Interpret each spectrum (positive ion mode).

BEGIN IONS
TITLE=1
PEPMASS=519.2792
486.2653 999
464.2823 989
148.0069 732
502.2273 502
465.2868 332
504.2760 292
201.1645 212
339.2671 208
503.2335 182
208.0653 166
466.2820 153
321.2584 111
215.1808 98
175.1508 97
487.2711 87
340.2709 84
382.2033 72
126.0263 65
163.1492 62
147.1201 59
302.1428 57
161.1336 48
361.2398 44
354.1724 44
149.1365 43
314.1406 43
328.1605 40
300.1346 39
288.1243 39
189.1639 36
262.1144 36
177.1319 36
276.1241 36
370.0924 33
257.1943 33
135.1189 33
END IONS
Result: Best ion formula, uncertain: C27H44NaO6S+. This ion alone may not settle the call. Much of the strong signal is not assigned to this ion. It comes off at 281 s.

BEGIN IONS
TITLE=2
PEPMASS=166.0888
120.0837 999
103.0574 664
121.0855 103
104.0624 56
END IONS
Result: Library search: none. Candidate ion formulas, none certain: C6H16NO2S+, score 0.78. The first would be C6H15NO2S as [M+H]+. If C6H16NO2S+: fragment formulas: 120.0837 C5H14NS+, 103.0574 C5H11S+. Losses from the precursor: CH2O2 to 120.0837. It comes off at 24 s.

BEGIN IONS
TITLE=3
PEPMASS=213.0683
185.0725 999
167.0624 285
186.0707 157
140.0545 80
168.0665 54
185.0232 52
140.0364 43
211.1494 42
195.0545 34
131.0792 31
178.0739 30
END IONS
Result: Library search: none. Candidate ion formulas, none certain: C10H14O3P+, score 0.22; C9H13N2O2S+, score 0.21. Losses from the precursor: CO to 185.0725, CH2O2 to 167.0624. It comes off at 152 s.

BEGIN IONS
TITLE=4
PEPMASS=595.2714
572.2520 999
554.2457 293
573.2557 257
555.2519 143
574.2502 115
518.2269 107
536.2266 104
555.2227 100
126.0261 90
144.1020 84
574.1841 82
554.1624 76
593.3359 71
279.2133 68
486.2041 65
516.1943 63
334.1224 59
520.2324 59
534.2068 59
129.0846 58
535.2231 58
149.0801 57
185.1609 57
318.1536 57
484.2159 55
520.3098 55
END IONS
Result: Best ion formula, uncertain: C29H48KO8S+. This ion alone may not settle the call. Much of the strong signal is not assigned to this ion. It comes off at 270 s.

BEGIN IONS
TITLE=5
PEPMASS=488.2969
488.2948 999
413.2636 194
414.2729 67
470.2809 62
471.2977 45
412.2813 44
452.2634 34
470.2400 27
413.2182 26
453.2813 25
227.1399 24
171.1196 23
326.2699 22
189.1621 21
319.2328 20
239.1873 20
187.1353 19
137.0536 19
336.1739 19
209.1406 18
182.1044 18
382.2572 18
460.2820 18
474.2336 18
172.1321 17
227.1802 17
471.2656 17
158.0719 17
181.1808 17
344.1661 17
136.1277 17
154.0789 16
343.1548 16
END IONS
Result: Tentatively glycocholic acid, CC(CCC(=O)NCC(=O)O)C1CCC2C3C(O)CC4CC(O)CCC4(C)C3CC(O)C12C or a related isomer (C26H43NO6, [M+Na]+). It comes off at 272 s.
Peaks: 172.1321 C9H18NO2+; 227.1399 C14H20NaO+; 227.1802 C17H23+; 326.2699 C19H36NO3+; 336.1739 C16H27NNaO5+; 343.1548 C18H24NaO5+; 413.2636 C24H38NaO4+ (C2H5NO2 lost); 471.2656 C26H40NaO6+ (NH3 lost); 488.2948 C26H43NNaO6+ precursor

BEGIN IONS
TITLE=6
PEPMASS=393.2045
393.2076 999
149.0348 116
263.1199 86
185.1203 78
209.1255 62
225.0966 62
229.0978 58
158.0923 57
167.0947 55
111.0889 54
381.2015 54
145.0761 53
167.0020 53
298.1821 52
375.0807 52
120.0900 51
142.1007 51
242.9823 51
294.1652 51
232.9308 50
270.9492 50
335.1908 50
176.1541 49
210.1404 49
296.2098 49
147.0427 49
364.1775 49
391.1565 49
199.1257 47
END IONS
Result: Best ion formula, uncertain: C16H34NaO9+. This ion alone may not settle the call. It comes off at 166 s.

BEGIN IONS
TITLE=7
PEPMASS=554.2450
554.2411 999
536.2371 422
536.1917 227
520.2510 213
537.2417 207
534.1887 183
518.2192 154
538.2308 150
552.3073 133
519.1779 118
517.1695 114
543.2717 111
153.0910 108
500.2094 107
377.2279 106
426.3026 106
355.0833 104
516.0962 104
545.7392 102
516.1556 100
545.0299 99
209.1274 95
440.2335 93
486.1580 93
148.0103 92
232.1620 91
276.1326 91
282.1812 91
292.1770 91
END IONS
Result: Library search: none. No formula scored well. Losses from the precursor: H2O to 536.2371, 3 H2O to 500.2094. It comes off at 263 s.

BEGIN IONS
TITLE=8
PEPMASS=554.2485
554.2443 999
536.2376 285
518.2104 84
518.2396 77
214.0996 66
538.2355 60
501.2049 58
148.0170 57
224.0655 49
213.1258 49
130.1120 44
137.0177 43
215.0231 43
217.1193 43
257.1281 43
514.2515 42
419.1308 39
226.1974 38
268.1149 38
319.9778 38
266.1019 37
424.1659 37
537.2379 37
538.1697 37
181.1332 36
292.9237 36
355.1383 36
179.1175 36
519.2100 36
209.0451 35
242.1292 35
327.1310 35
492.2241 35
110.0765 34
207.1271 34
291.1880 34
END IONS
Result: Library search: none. No formula scored well. Losses from the precursor: H2O to 536.2376, H2O + NH3 to 519.2100. It comes off at 226 s.

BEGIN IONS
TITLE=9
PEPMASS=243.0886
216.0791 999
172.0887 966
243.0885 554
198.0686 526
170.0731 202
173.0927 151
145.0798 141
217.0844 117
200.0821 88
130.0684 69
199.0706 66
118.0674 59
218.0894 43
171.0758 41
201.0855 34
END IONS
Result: The ion is C12H11N4O2+. This scan alone may not settle the call. Much of the strong signal is not assigned to this ion. It comes off at 203 s.

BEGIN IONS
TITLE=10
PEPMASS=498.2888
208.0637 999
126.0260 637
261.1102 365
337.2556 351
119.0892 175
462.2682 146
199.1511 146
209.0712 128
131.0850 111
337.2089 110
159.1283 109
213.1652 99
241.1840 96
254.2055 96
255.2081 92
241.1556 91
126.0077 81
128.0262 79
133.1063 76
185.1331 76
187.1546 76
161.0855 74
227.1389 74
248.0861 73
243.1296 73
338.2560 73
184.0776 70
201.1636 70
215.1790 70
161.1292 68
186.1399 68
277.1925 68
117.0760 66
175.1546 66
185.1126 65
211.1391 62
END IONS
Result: Likely CC(CCC(=O)NCCS(=O)(=O)O)C1C(O)CC2C3C(O)CC4CC(O)CCC4(C)C3CCC21C or a close isomer (C26H45NO7S, [M+H-H2O]+). It comes off at 261 s.
Candidates for C26H45NO7S [M+H-H2O]+, with the chance of each: CC(CCC(=O)NCCS(=O)(=O)O)C1C(O)CC2C3C(O)CC4CC(O)CCC4(C)C3CCC21C, p=0.10; other, p=0.90
Peaks: 119.0892 C6H15S+; 131.0850 C10H11+; 184.0776 C9H14NOS+; 185.1331 C14H17+; 199.1511 C12H23S+; 201.1636 C15H21+; 208.0637 C7H14NO4S+; 215.1790 C16H23+; 241.1556 C17H21O+; 255.2081 C19H27+; 261.1102 C15H17O4+; 462.2682 C26H40NO4S+ (2 H2O lost)

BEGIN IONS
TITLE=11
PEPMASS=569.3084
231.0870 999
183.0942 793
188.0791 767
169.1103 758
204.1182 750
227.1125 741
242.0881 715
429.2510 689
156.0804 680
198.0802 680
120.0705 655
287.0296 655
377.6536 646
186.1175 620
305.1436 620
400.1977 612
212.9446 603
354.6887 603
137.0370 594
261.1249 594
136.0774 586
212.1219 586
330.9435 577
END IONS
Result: Best ion formula, uncertain: C24H50NaO13+. This ion alone may not settle the call. It comes off at 192 s.

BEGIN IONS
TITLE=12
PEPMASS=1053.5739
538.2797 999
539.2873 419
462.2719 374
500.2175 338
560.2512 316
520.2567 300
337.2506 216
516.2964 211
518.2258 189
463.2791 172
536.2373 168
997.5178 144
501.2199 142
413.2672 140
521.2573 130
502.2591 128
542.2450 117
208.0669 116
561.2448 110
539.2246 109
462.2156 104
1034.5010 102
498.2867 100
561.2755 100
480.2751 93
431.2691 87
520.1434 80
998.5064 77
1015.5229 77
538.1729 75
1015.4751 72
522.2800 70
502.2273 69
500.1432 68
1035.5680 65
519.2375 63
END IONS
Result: Best ion formula, uncertain: C52H90N2NaO14S2+. Much of the strong signal is not assigned to this ion. It comes off at 263 s.

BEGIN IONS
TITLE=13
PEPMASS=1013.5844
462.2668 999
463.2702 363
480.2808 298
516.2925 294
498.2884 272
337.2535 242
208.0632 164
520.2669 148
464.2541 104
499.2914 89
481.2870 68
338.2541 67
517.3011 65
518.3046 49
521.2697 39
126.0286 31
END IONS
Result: Best ion formula, uncertain: C52H89N2O13S2+. This ion alone may not settle the call. It comes off at 264 s.
Peaks: 208.0632 C7H14NO4S+

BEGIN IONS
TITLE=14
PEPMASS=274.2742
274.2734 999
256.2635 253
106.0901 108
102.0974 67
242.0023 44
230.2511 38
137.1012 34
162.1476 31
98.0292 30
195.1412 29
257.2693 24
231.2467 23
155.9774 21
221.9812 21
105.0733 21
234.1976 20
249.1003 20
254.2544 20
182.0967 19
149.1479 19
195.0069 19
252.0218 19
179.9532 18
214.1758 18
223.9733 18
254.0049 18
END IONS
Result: Best ion formula, uncertain: C16H36NO2+. It comes off at 284 s.

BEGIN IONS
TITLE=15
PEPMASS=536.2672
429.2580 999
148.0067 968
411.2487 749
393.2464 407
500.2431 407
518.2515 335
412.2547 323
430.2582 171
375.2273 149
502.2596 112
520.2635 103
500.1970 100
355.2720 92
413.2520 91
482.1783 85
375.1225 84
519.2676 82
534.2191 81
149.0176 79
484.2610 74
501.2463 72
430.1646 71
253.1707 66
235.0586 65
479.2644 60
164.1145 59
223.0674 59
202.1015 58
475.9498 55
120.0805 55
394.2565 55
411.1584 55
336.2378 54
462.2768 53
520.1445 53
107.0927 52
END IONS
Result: Ion C26H43NNaO7S+, likely [M+Na]+ of C26H43NO7S; structure open. It comes off at 243 s.
Candidates for C26H43NO7S [M+Na]+, with the chance of each: 7-oxo-taurodeoxycholate, CC(CCC(=O)NCCS(=O)(=O)O)C1CCC2C3C(=O)CC4CC(O)CCC4(C)C3CC(O)C12C, p=0.26; other, p=0.74
Peaks: 120.0805 C8H10N+; 148.0067 C4H6NO3S+; 375.1225 C18H24NaO5S+; 518.2515 C26H41NNaO6S+ (H2O lost)

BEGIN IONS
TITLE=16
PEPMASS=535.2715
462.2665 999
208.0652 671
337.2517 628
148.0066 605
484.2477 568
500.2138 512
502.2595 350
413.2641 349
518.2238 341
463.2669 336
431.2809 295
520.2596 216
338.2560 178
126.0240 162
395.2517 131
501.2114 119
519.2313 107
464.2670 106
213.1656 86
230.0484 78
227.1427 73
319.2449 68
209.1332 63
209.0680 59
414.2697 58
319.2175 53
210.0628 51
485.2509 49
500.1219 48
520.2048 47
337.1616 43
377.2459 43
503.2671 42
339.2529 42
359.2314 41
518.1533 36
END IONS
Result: Best ion formula, uncertain: C27H44NaO7S+. This ion alone may not settle the call. It comes off at 260 s.

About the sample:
Source given for the study: animalia
Acquired on: maXis
Preparation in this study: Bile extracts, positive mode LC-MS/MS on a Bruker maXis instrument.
Material: bile
Method: positive mode LC-MS/MS, maXis
Title: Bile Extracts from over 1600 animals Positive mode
Keywords: Bile Acids, Animals, Bile Salts
